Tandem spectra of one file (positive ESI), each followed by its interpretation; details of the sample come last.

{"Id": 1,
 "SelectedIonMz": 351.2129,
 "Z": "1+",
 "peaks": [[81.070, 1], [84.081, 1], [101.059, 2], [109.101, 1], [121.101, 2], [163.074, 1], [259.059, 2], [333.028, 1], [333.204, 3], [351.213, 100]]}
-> Small ions: 121.101 C9H13+, 109.101 C8H13+, 101.059 C5H9O2+, 84.081 C5H10N+, 81.070 C6H9+. Often a marker: 84.081 (lysine or pipecolate immonium); isomers are possible. tR 270 s.

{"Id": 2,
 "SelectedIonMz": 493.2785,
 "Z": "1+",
 "peaks": [[85.065, 100, "C5H9O+"], [113.059, 70, "C6H9O2+"], [237.163, 41, "C18H21+"], [309.184, 50], [315.158, 32, "C19H23O4+ (loss of C8H18O4)"], [345.205, 38, "C21H29O4+ (loss of C6H12O4)"], [439.246, 92, "C27H35O5+ (loss of 3 H2O)"], [457.257, 68, "C27H37O6+ (loss of 2 H2O)"], [475.266, 45], [493.277, 37, "precursor"]]}
-> C27H41O8+; most likely C27H40O8 as [M+H]+. No structure assigned. Likely class: Steroids and steroid derivatives. tR 267 s.

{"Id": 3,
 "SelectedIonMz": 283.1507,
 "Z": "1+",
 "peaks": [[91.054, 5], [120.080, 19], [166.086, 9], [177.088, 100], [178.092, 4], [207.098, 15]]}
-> Small ions: 120.080 C8H10N+, 91.054 C7H7+. Often a marker: 120.080 (phenylalanine immonium); isomers are possible. tR 272 s.

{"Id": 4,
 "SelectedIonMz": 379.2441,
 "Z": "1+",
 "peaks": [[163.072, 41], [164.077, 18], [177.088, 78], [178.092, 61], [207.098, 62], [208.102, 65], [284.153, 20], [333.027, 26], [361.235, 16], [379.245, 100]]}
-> Ion formula probably C20H36NaO5+. This scan alone may not settle the call. tR 271 s.

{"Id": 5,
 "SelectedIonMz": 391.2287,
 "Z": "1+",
 "peaks": [[71.085, 10, "C5H11+"], [89.059, 8, "C4H9O2+"], [135.080, 11, "C9H11O+"], [149.023, 66, "C8H5O3+"], [167.033, 8, "C8H7O4+"], [177.088, 100, "C7H9N6+"], [178.092, 18], [207.098, 69, "C8H11N6O+ (loss of C7H20O5)"], [208.102, 14], [283.150, 23]]}
-> [M+H]+ of C15H30N6O6, probably Hexa(methoxymethyl)melamine, COCN(COC)c1nc(N(COC)COC)nc(N(COC)COC)n1. Likely class: Organonitrogen compounds. tR 273 s.
Candidates for C15H30N6O6 [M+H]+, with the chance of each: Hexa(methoxymethyl)melamine, COCN(COC)c1nc(N(COC)COC)nc(N(COC)COC)n1 (0.75) | not listed (0.25)

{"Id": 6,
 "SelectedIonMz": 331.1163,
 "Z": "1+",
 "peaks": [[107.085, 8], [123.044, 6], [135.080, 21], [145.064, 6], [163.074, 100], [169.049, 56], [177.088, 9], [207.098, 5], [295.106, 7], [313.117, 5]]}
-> Formula candidates: C18H19O6+ (68% of fragment height). Top candidate: [M+H]+ of C18H18O6. If C18H19O6+: main product ions: 169.049 C8H9O4+, 163.074 C10H11O2+, 145.064 C10H9O+, 135.080 C9H11O+, 123.044 C7H7O2+, 107.085 C8H11+. tR 266 s.

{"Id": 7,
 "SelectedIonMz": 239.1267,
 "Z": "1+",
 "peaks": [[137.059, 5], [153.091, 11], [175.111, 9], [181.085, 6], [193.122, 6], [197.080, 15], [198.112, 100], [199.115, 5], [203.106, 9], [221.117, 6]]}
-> C13H19O4+; most likely C13H18O4 as [M+H]+. No structure assigned. Some main peaks are unassigned, so the spectrum may be mixed. tR 269 s.

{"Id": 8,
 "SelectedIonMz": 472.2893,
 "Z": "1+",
 "peaks": [[81.070, 15, "C6H9+"], [84.081, 12, "C5H10N+"], [101.023, 20, "C4H5O3+"], [102.091, 12, "C5H12NO+"], [123.116, 45, "C9H15+"], [159.065, 23, "C7H11O4+"], [201.111, 12, "C10H17O4+"], [216.122, 100, "C10H18NO4+"], [258.169, 82, "C13H24NO4+"], [472.289, 58, "precursor"]]}
-> Ion formula probably C24H42NO8+. This scan alone may not settle the call. tR 272 s.

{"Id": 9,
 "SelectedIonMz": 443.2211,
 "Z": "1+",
 "peaks": [[177.088, 9], [207.098, 7], [283.171, 4, "C8H23N6O5+ (loss of C8H9NaO2)"], [337.158, 1, "C12H22N6NaO4+ (loss of C4H10O3)"], [351.174, 2, "C13H24N6NaO4+ (loss of C3H8O3)"], [381.184, 17, "C14H26N6NaO5+ (loss of C2H6O2)"], [382.188, 1], [383.200, 6, "C14H28N6NaO5+ (loss of C2H4O2)"], [413.211, 12, "C15H30N6NaO6+ (loss of CH2O)"], [443.221, 100, "precursor"]]}
-> Tentatively COCOCN(COC)c1nc(N(COC)COC)nc(N(COC)COC)n1 or a related isomer (C16H32N6O7, [M+Na]+). tR 272 s.
Candidates for C16H32N6O7 [M+Na]+, with the chance of each: COCOCN(COC)c1nc(N(COC)COC)nc(N(COC)COC)n1 (0.20) | COCN(COC)c1nc(N(COC)COC)nc(N(COC)COCCO)n1 (in silico) (0.04) | not listed (0.76)

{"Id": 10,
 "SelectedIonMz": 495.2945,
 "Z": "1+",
 "peaks": [[67.054, 31, "C5H7+"], [85.065, 100, "C5H9O+"], [95.049, 32, "C6H7O+"], [113.059, 82, "C6H9O2+"], [207.101, 39, "C12H15O3+"], [281.153, 44], [299.163, 78], [311.199, 40], [419.242, 32, "C24H35O6+ (loss of C3H8O2)"], [477.284, 87, "C27H41O7+ (loss of H2O)"]]}
-> C27H43O8+; most likely C27H42O8 as [M+H]+. No structure assigned. tR 269 s.

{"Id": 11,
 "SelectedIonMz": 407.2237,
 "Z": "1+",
 "peaks": [[163.072, 34, "C6H7N6+"], [177.088, 97, "C7H9N6+"], [178.092, 4], [207.098, 100, "C8H11N6O+"], [208.102, 5], [239.124, 14], [253.140, 14], [269.135, 16], [283.150, 34], [301.161, 6, "C11H21N6O4+ (loss of C4H10O3)"]]}
-> C15H31N6O7+; most likely C15H30N6O7 as [M+H]+. No structure assigned. tR 272 s.
Candidates for C15H30N6O7 [M+H]+, with the chance of each: COCOCN(COC)c1nc(N(CO)COC)nc(N(COC)COC)n1 (0.49) | not listed (0.51)

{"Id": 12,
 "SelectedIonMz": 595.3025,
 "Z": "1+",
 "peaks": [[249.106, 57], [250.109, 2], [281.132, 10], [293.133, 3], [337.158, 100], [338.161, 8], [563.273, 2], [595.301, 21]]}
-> No annotation. tR 268 s.

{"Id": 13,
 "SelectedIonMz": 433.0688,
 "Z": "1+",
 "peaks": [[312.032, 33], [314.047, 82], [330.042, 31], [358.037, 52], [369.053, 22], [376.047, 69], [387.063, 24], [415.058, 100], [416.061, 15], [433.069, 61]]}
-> Reads as iron adduct ion (FeC18H21N2O7+). tR 270 s.

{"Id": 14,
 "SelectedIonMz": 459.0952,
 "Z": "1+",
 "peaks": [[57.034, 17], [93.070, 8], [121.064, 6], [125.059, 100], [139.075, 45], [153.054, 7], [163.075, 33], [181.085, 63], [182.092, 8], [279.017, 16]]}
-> Formula candidates: C20H19N4O7S+ (92% of fragment height); C19H23O11S+ (85% of fragment height). Top candidate: [M+H]+ of C20H18N4O7S. If C20H19N4O7S+: main product ions: 279.017 C10H7N4O4S+, 182.092 C8H12N3O2+, 181.085 C10H13O3+, 163.075 C10H11O2+, 153.054 C8H9O3+, 139.075 C8H11O2+, 125.059 C7H9O2+, 121.064 C8H9O+, 93.070 C7H9+, 57.034 C3H5O+. tR 273 s.

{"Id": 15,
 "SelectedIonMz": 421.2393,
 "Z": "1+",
 "peaks": [[177.088, 100, "C7H9N6+"], [178.092, 4], [207.098, 85, "C8H11N6O+"], [208.102, 5], [253.140, 6], [283.150, 47], [284.153, 4], [301.161, 3], [329.192, 5, "C13H25N6O4+ (loss of C3H8O3)"], [359.203, 2]]}
-> [M+H]+ of C16H32N6O7, probably COCOCN(COC)c1nc(N(COC)COC)nc(N(COC)COC)n1. Likely class: Organonitrogen compounds. tR 272 s.
Candidates for C16H32N6O7 [M+H]+, with the chance of each: COCOCN(COC)c1nc(N(COC)COC)nc(N(COC)COC)n1 (0.76) | not listed (0.24)

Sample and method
Organism or sample type: Alternaria
Instrument: Q Exactive
Preparation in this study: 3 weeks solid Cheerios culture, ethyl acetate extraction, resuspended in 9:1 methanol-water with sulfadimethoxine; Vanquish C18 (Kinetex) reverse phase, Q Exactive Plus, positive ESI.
Extract: ethyl acetate
Material: fungal culture extract
Method: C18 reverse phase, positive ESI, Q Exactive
Time: 3 weeks
Project: Chemical and Genetic Fungal Diversity
Keywords: LCMS, ALTERNARIA
